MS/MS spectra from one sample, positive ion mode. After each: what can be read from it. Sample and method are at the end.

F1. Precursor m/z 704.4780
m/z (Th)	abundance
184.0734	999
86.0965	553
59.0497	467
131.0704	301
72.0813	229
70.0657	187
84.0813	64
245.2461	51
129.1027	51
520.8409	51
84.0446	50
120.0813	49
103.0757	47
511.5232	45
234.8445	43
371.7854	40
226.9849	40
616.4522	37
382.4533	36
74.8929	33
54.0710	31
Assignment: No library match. Formula: undetermined. By mass alone: 131.0704 C6H11O3+, 129.1027 C6H13N2O+, 86.0965 C5H12N+, 84.0813 C5H10N+, 72.0813 C4H10N+, 70.0657 C4H8N+, 59.0497 C3H7O+. Commonly read as 70.0657 (proline immonium), though other structures fit. Eluted at 5.0 min.

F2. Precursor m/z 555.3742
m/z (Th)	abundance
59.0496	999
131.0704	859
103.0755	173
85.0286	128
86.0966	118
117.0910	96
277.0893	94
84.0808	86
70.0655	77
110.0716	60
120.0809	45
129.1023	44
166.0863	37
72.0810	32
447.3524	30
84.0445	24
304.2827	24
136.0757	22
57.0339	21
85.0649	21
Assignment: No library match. Formula candidates: C28H51N4O7+ (score 0.16, explains 100%). By mass alone: 131.0704 C6H11O3+, 117.0910 C6H13O2+, 103.0755 C5H11O2+, 86.0966 C5H12N+, 85.0286 C4H5O2+, 84.0808 C5H10N+, 70.0655 C4H8N+, 59.0496 C3H7O+. Eluted at 5.0 min.

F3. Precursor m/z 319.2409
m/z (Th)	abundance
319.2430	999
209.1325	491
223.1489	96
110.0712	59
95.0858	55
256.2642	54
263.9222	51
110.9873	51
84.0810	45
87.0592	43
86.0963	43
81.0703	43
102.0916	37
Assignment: Tentative composition C24H31+. This scan alone may not settle the call. Estimated probability 0.68. Eluted at 5.0 min.
Peak assignments: 81.0703 C6H9+; 95.0858 C7H11+; 209.1325 C16H17+; 223.1489 C17H19+; 319.2430 C24H31+ precursor

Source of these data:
Organism: Mus musculus
MS platform: Q Exactive
Study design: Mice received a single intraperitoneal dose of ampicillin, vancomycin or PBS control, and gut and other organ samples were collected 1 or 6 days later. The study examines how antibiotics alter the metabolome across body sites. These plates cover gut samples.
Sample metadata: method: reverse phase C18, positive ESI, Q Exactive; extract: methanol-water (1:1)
Data set: ABX 3D Mouse Plates 1-16
Keywords: 3DMouse
